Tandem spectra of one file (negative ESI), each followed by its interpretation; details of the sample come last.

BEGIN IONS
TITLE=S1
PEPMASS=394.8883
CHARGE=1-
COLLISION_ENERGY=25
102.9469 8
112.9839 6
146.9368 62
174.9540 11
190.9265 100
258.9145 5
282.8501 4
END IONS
Likely inorganic or metal-containing ion. RT 21.2 min.

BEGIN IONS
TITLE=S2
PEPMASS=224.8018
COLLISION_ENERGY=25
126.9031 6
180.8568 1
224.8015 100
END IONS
Likely inorganic or metal-containing ion. A better scan would help confirm this. RT 21.2 min.

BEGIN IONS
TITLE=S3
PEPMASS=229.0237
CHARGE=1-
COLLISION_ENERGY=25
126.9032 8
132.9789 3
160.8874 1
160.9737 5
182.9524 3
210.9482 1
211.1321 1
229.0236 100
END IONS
Likely inorganic or metal-containing ion. RT 21.2 min.

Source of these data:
Source: Mus musculus
Acquired on: Thermo Q Exactive Plus Orbitrap
Study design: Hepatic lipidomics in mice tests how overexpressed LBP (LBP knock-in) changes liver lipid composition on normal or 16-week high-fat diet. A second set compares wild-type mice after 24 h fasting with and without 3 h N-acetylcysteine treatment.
Sample metadata: genotype: wild type; material: liver; method: negative mode, reversed phase C18; treatment: high-fat diet; time: 16 weeks
Title: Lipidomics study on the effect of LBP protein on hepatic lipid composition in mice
